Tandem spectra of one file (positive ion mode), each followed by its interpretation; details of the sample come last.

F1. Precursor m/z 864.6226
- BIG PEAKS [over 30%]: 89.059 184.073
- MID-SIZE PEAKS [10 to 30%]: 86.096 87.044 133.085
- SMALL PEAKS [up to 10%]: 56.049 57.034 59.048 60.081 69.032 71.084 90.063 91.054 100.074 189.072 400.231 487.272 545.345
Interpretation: Low-mass fragments fit 91.054 C7H7+, 89.059 C4H9O2+, 87.044 C4H7O2+, 86.096 C5H12N+, 59.048 C3H7O+, 57.034 C3H5O+, 56.049 C3H6N+. No confident formula. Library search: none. Elutes at 243 s.

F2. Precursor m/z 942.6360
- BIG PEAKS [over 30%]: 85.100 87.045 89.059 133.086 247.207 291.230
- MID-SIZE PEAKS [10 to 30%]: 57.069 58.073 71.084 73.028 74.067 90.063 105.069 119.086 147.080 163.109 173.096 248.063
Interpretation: Ion formula probably C47H92NO17+. Elutes at 236 s.
Peak formulas, by exact mass: m/z 57.069 C4H9+; m/z 73.028 C3H5O2+; m/z 85.100 C6H13+; m/z 89.059 C4H9O2+; m/z 119.086 C9H11+; m/z 133.086 C6H13O3+; m/z 147.080 C10H11O+; m/z 173.096 C12H13O+; m/z 247.207 C17H27O+; m/z 291.230 C19H31O2+
Structure candidates for C47H88O17 [M+NH4]+, most likely first: CCCCCCCCCc1ccc(OCCOCCOCCOCCOCCOCCOCCOCCOCCOCCOCCOCCOCCOCCOCCOCCO)cc1 15%; CCCC(C)(CC(C)C)c1ccc(OCCOCCOCCOCCOCCOCCOCCOCCOCCOCCOCCOCCOCCOCCOCCOCCO)cc1 4%; something else 81%

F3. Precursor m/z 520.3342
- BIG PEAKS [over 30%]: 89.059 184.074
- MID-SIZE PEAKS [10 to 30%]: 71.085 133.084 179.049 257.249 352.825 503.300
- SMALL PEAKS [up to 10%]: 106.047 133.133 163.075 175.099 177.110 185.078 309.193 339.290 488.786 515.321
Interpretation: Low-mass fragments fit 133.133 C6H17N2O+, 89.059 C4H9O2+, 71.085 C5H11+. No confident formula. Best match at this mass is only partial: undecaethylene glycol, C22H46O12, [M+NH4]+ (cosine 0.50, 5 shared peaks). Elutes at 170 s.

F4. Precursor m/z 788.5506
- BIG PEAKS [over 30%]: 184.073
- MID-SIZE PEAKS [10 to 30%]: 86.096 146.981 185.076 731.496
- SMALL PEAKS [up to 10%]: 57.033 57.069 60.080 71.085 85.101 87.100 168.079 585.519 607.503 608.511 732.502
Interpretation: Low-mass fragments fit 86.096 C5H12N+, 85.101 C6H13+, 71.085 C5H11+, 57.069 C4H9+. No confident formula. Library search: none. Elutes at 384 s.

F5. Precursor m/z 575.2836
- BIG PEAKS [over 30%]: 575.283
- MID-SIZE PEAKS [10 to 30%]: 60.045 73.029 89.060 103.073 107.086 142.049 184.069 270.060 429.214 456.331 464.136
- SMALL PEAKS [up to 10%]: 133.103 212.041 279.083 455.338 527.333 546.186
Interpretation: Low-mass fragments fit 142.049 C6H8NO3+, 89.060 C4H9O2+, 73.029 C3H5O2+, 60.045 C2H6NO+. No confident formula. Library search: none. Elutes at 111 s.

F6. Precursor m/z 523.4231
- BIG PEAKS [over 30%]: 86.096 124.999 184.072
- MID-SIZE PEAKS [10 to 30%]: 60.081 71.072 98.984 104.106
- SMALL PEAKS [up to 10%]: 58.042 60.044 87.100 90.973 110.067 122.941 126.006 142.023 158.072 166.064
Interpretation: Ion formula probably C27H60N2O5P+. Elutes at 181 s.
Peak formulas, by exact mass: m/z 60.081 C3H10N+; m/z 86.096 C5H12N+; m/z 98.984 H4O4P+; m/z 104.106 C5H14NO+

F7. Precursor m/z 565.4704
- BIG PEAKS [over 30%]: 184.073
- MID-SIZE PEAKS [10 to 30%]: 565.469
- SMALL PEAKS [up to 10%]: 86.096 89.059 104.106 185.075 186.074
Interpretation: Ion formula probably C30H66N2O5P+. This scan alone may not settle the call. Elutes at 302 s.
Peak formulas, by exact mass: m/z 104.106 C5H14NO+; m/z 565.469 C30H66N2O5P+ (precursor)

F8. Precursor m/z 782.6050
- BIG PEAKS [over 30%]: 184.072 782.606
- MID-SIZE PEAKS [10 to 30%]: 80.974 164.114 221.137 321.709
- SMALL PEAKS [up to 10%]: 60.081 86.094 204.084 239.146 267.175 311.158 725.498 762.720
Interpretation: Ion formula probably C45H85NO7P+. Likely class: Glycerophospholipids. Elutes at 222 s.
Peak formulas, by exact mass: m/z 80.974 H2O3P+; m/z 267.175 C19H23O+; m/z 782.606 C45H85NO7P+ (precursor)

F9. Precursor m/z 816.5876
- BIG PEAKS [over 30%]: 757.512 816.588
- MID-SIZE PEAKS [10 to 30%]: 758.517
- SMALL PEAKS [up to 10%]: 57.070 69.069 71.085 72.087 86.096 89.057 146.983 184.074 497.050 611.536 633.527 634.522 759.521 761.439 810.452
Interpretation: Ion formula probably C46H84NNaO7P+. Likely class: Glycerophospholipids. Elutes at 332 s.
Peak formulas, by exact mass: m/z 57.070 C4H9+; m/z 69.069 C5H9+; m/z 71.085 C5H11+; m/z 86.096 C5H12N+; m/z 146.983 C4H4O4P+; m/z 611.536 C39H72NaO3+; m/z 757.512 C43H75NaO7P+ (loss of C3H9N); m/z 816.588 C46H84NNaO7P+ (precursor)

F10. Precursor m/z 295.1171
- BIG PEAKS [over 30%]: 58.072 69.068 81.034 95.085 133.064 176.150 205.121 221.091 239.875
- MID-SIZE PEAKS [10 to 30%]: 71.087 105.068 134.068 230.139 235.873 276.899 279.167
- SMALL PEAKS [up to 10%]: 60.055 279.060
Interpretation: Mass differences fit C6H10O5 to 133.064. Low-mass fragments fit 95.085 C7H11+, 81.034 C5H5O+. No confident formula. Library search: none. Elutes at 74 s.

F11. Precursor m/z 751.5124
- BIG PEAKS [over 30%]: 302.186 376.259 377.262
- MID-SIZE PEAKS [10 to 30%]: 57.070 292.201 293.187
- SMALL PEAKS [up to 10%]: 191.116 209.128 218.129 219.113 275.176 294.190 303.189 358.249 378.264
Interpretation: Ion formula probably C42H67N6O6+. Elutes at 66 s.
Peak formulas, by exact mass: m/z 57.070 C4H9+; m/z 209.128 C11H17N2O2+; m/z 292.201 C16H26N3O2+; m/z 293.187 C16H25N2O3+; m/z 302.186 C17H24N3O2+; m/z 376.259 C21H34N3O3+

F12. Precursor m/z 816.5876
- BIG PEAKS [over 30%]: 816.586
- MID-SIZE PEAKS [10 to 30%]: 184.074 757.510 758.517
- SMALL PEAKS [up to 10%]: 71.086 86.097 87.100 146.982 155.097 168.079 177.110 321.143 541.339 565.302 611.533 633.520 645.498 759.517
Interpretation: Ion formula probably C46H84NNaO7P+. Likely class: Glycerophospholipids. Elutes at 297 s.
Peak formulas, by exact mass: m/z 71.086 C5H11+; m/z 86.097 C5H12N+; m/z 146.982 C2H5NaO4P+; m/z 321.143 C12H27NaO6P+; m/z 541.339 C31H51NaO4P+; m/z 757.510 C43H75NaO7P+ (loss of C3H9N); m/z 816.586 C46H84NNaO7P+ (precursor)

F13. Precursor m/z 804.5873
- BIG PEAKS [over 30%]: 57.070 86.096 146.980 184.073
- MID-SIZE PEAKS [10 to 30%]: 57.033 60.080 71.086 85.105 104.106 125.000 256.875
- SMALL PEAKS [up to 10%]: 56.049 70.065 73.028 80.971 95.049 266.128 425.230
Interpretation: Ion formula probably C45H84NNaO7P+. Elutes at 301 s.
Peak formulas, by exact mass: m/z 56.049 C3H6N+; m/z 57.033 C3H5O+; m/z 57.070 C4H9+; m/z 60.080 C3H10N+; m/z 70.065 C4H8N+; m/z 71.086 C5H11+; m/z 73.028 C3H5O2+; m/z 86.096 C5H12N+; m/z 95.049 C6H7O+; m/z 104.106 C5H14NO+

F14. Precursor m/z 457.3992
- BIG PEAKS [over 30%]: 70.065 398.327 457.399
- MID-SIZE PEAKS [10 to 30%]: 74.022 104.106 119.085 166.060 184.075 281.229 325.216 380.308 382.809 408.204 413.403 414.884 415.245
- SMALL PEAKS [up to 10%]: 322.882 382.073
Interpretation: Mass differences fit C3H9N to 398.327. Low-mass fragments fit 119.085 C9H11+, 70.065 C4H8N+. Candidate ion formulas, none certain: C26H53N2O4+ (33% of fragment height). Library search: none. Elutes at 92 s.

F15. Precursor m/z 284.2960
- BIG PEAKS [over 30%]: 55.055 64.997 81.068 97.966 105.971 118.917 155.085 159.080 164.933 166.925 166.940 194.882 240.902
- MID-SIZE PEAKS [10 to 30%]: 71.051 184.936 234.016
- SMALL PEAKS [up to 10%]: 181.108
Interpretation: Low-mass fragments fit 55.055 C4H7+. No confident formula. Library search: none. Elutes at 173 s.

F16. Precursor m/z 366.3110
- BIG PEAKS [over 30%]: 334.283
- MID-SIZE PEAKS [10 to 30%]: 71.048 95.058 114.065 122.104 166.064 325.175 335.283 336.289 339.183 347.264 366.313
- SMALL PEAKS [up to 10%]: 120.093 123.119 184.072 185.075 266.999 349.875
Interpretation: Mass differences fit CH4O to 334.283. Low-mass fragments fit 114.065 C4H8N3O+. Candidate ion formulas, none certain: C21H40N3O2+ (51% of fragment height). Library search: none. Elutes at 142 s.

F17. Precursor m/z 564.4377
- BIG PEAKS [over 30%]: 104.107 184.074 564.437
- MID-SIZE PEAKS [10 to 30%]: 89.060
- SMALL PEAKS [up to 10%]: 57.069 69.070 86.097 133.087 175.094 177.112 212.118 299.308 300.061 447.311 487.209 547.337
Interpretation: C30H63NO6P+; most likely C30H62NO6P as [M+H]+. No structure assigned. Likely class: Glycerophospholipids. Elutes at 391 s.
Peak formulas, by exact mass: m/z 86.097 C5H12N+; m/z 104.107 C5H14NO+; m/z 564.437 C30H63NO6P+ (precursor)

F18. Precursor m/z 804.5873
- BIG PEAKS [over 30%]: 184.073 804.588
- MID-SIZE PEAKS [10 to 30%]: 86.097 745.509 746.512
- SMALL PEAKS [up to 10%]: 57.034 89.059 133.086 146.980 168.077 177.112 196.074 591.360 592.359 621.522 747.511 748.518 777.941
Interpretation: Ion formula probably C45H84NNaO7P+. Likely class: Glycerophospholipids. Elutes at 343 s.
Peak formulas, by exact mass: m/z 57.034 C3H5O+; m/z 86.097 C5H12N+; m/z 746.512 C41H74NNaO7P+ (loss of C4H10); m/z 804.588 C45H84NNaO7P+ (precursor)

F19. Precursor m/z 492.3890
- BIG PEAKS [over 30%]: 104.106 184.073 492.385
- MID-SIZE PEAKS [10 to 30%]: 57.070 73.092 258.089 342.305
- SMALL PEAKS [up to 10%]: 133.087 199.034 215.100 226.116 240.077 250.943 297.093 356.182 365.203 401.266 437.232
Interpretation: Low-mass fragments fit 104.106 C5H14NO+, 57.070 C4H9+. No confident formula. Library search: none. Elutes at 85 s.

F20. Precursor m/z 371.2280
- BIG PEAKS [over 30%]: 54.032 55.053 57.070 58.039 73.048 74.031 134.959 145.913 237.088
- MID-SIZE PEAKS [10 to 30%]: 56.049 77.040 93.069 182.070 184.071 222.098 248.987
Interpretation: Low-mass fragments fit 57.070 C4H9+, 56.049 C3H6N+. No confident formula. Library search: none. Elutes at 58 s.

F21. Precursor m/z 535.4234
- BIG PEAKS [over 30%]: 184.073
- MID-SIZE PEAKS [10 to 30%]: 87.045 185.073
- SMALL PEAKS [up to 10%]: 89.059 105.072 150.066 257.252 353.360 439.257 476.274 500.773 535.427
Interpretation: Ion formula probably C28H60N2O5P+. Elutes at 144 s.
Peak formulas, by exact mass: m/z 87.045 C4H7O2+; m/z 535.427 C28H60N2O5P+ (precursor)

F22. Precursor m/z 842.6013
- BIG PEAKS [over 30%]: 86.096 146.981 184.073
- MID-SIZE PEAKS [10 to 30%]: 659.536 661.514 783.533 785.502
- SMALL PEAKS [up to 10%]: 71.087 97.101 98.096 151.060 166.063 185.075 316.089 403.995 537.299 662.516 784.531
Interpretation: Ion formula probably C48H86NNaO7P+. Elutes at 358 s.
Peak formulas, by exact mass: m/z 86.096 C5H12N+; m/z 97.101 C7H13+; m/z 98.096 C6H12N+; m/z 537.299 C29H46O7P+; m/z 783.533 C45H77NaO7P+ (loss of C3H9N)

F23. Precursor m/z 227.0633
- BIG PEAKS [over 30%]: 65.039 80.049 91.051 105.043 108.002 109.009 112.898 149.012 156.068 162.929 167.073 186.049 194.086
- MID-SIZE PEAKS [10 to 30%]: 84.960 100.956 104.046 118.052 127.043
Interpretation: No confident formula. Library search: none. Elutes at 88 s.

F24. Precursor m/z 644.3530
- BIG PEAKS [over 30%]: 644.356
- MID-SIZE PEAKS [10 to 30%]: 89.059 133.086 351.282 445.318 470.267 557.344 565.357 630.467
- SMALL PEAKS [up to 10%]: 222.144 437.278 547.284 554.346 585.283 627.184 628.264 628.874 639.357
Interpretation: Low-mass fragments fit 133.086 C6H13O3+, 89.059 C4H9O2+. No confident formula. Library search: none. Elutes at 139 s.

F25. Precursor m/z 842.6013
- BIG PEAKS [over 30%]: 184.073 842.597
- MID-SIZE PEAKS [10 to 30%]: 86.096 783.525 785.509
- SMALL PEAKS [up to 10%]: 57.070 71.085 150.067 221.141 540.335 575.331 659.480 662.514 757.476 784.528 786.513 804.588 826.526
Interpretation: Mass differences fit C3H9N to 783.525. Low-mass fragments fit 86.096 C5H12N+, 71.085 C5H11+, 57.070 C4H9+. No confident formula. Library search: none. Elutes at 390 s.

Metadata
Sample origin: Tunicata
Mass spectrometer: 6545 Q-TOF LC/MS
Preparation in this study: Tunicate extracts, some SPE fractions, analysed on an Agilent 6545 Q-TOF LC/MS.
Method: Agilent 6545 Q-TOF LC/MS
Material: tunicate
Data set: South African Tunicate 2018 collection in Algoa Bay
